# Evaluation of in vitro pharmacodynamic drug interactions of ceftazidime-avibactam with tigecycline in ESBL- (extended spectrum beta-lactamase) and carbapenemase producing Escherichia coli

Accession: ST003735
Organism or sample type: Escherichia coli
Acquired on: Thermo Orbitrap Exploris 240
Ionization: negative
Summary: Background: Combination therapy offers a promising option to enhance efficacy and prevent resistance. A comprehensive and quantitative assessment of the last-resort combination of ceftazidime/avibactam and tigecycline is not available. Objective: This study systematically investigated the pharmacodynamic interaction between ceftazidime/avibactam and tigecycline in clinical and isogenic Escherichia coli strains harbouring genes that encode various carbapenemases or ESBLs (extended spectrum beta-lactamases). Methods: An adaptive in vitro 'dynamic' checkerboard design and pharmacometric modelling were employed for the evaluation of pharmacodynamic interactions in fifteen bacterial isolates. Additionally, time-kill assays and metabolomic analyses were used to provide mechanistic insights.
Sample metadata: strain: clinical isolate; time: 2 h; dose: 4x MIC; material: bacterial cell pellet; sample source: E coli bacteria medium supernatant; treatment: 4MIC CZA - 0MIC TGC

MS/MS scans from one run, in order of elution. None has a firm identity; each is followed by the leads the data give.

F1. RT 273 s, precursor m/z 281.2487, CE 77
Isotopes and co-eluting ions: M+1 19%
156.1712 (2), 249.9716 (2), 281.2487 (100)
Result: Composition C18H33O2-; not identified further. A better scan would help confirm this.

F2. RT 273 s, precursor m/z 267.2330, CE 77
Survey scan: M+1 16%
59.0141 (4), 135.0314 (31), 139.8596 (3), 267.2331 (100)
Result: Composition C17H31O2-; not identified further. A better scan would help confirm this.

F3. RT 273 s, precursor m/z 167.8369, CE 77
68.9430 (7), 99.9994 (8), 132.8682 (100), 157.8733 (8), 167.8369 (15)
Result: Likely inorganic or metal-containing ion.

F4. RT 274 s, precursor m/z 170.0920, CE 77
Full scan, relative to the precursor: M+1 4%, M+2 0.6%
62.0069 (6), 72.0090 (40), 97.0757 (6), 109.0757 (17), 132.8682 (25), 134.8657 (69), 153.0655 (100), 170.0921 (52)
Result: Losses from the precursor: NH3 to 153.0655. Formula: undetermined. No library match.

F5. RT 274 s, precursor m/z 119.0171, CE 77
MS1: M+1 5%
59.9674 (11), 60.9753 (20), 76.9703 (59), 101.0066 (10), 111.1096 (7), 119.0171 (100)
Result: Tentative composition C4H7O2S-. Likely class: Sulfonyls.
Peaks:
- 119.0171: precursor
- 101.0066: C4H5OS- loss of H2O
- 76.9703: CHO2S- loss of C3H6
- 60.9753: CHOS- loss of C3H6O

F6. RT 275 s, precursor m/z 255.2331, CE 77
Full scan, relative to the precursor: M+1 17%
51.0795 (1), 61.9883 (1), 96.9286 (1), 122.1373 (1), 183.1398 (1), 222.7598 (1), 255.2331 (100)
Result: Tentative composition C16H31O2-. May be an in-source fragment.

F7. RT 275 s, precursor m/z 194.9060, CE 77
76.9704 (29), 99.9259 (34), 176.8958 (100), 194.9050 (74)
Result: Likely inorganic or metal-containing ion.

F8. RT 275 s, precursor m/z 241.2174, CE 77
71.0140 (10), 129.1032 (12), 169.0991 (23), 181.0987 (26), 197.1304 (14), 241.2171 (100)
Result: Tentative composition C15H29O2-. A better scan would help confirm this. The spectrum may be mixed.

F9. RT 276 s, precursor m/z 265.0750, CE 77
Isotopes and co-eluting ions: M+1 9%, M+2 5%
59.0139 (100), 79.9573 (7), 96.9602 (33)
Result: Composition C10H17O6S-; not identified further. A better scan would help confirm this.
Peaks:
- 96.9602: HO4S-
- 59.0139: C2H3O2-

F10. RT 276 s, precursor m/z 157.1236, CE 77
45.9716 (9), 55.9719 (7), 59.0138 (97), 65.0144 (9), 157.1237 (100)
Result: Likely formula C9H18O2 ([M-H]-, ion C9H17O2-). The spectrum may be mixed.
Peaks:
- 157.1237: precursor
- 59.0138: C2H3O2- loss of C7H14
Structure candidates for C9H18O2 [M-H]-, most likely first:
- 32% Heptyl acetate, CCCCCCCOC(C)=O
- 68% other

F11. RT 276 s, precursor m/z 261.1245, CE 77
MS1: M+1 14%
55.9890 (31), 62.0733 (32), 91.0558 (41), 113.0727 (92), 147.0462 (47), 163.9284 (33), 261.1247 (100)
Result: Tentative composition C14H17N2O3-. A better scan would help confirm this.
Peaks:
- 261.1247: precursor
- 147.0462: C9H7O2-
- 113.0727: C5H9N2O-
- 91.0558: C7H7-

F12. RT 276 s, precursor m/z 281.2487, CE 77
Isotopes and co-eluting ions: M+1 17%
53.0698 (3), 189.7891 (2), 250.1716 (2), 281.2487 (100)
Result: Composition C18H33O2-; not identified further. May be an in-source fragment.

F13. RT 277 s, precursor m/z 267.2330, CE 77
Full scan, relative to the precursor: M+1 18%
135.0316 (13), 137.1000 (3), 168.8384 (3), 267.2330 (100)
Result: Tentative composition C17H31O2-.

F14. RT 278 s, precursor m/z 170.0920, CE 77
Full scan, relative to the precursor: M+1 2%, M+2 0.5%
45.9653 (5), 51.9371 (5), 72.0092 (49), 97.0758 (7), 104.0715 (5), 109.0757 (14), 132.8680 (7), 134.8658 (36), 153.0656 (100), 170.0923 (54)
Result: Losses from the precursor: NH3 to 153.0656. Formula: undetermined. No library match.

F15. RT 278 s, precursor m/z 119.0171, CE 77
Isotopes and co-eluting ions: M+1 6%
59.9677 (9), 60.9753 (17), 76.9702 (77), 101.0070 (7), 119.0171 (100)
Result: Tentative composition C4H7O2S-. Likely class: Sulfonyls.
Peaks:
- 119.0171: precursor
- 101.0070: C4H5OS- loss of H2O
- 76.9702: CHO2S- loss of C3H6
- 60.9753: CHOS- loss of C3H6O

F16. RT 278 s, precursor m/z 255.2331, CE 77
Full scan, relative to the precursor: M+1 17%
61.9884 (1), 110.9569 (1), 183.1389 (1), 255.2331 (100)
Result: Composition C16H31O2-; not identified further. May be an in-source fragment.

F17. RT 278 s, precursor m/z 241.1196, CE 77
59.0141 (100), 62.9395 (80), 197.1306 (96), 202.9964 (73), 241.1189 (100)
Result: Likely formula C11H18N2O4 ([M-H]-, ion C11H17N2O4-). The spectrum may be mixed.
Peaks:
- 241.1189: precursor
- 197.1306: C10H17N2O2- loss of CO2
- 59.0141: C2H3O2-
Structure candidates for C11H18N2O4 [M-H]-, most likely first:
- 15% Pyroglutamylleucine, CC(C)CC(NC(=O)C1CCC(=O)N1)C(=O)O
- 85% other

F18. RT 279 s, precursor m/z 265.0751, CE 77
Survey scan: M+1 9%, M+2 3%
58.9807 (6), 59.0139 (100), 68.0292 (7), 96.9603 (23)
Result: Likely formula C10H18O6S ([M-H]-, ion C10H17O6S-).
Peaks:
- 96.9603: HO4S-
- 59.0139: C2H3O2-

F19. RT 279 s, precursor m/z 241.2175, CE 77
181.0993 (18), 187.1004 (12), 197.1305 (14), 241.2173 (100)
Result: Tentative composition C15H29O2-. The spectrum may be mixed.

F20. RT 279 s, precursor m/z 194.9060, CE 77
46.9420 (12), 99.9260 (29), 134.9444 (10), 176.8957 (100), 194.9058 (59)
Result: Likely inorganic or metal-containing ion.

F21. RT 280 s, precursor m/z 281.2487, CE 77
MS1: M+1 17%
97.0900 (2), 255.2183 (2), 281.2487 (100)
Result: Composition C18H33O2-; not identified further. A better scan would help confirm this.

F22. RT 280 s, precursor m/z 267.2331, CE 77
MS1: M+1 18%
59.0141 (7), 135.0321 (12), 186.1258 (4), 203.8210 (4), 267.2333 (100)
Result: Tentative composition C17H31O2-.

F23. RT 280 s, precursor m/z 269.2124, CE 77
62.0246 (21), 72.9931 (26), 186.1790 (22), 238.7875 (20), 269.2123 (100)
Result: Tentative composition C16H29O3-. The spectrum may be mixed.

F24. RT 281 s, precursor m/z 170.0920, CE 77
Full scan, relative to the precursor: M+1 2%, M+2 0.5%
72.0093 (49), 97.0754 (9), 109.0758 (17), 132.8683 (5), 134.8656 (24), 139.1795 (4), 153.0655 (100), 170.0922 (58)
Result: Losses from the precursor: NH3 to 153.0655. Formula: undetermined. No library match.

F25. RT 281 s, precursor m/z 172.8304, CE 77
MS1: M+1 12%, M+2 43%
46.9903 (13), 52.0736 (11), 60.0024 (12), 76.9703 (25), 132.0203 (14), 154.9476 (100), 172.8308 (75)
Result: Likely inorganic or metal-containing ion.

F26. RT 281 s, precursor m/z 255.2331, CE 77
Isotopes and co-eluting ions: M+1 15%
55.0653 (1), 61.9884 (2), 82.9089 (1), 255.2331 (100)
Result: Tentative composition C16H31O2-. May be an in-source fragment.

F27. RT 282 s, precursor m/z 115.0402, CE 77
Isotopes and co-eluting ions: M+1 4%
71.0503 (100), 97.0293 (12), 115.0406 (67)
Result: [M-H]- of C5H8O3; best candidate, uncertain: Levulinic acid, CC(=O)CCC(=O)O.
Peaks:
- 115.0406: precursor
- 97.0293: C5H5O2- loss of H2O
- 71.0503: C4H7O- loss of CO2
Structure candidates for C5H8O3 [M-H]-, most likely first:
- 52% Levulinic acid, CC(=O)CCC(=O)O
- 8% 5-oxopentanoate, O=CCCCC(=O)O
- 40% other

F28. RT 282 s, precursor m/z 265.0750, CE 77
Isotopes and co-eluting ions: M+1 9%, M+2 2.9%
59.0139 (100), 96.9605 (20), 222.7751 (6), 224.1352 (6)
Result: Likely formula C10H18O6S ([M-H]-, ion C10H17O6S-).
Peaks:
- 96.9605: HO4S-
- 59.0139: C2H3O2-

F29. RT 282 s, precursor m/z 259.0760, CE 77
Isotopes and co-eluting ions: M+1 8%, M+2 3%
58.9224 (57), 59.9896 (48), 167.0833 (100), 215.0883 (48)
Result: [M-H]- of C10H16N2O4S; a weak lead is PyroGlu-Met, CSCCC(NC(=O)C1CCC(=O)N1)C(=O)O or something close to it.

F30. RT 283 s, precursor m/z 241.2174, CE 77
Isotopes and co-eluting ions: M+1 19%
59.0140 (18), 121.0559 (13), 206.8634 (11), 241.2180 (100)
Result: Likely formula C15H30O2 ([M-H]-, ion C15H29O2-).

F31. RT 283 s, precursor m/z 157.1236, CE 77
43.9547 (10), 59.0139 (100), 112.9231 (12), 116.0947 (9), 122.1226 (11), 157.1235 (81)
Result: Likely formula C9H18O2 ([M-H]-, ion C9H17O2-). The spectrum may be mixed.
Peaks:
- 157.1235: precursor
- 59.0139: C2H3O2- loss of C7H14
Structure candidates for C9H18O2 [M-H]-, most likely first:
- 35% Heptyl acetate, CCCCCCCOC(C)=O
- 65% other

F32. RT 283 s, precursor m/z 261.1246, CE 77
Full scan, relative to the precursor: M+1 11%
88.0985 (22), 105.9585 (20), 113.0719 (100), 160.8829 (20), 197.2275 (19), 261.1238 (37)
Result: Tentative composition C14H17N2O3-.
Peaks:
- 261.1238: precursor
- 113.0719: C5H9N2O-

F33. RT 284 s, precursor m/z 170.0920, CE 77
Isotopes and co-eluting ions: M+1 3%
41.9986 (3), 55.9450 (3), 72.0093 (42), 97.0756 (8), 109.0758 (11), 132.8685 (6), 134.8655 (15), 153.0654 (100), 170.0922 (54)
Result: Losses from the precursor: NH3 to 153.0654. Formula: undetermined. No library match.

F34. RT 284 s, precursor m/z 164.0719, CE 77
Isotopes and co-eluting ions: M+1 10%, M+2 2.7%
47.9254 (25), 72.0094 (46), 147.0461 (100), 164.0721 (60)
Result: Likely formula C9H11NO2 ([M-H]-, ion C9H10NO2-).
Peaks:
- 164.0721: precursor
- 147.0461: C9H7O2- loss of NH3
- 72.0094: C2H2NO2- loss of C7H8
Structure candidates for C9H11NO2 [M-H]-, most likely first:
- 37% Phenylalanine, NC(Cc1ccccc1)C(=O)O
- 63% other
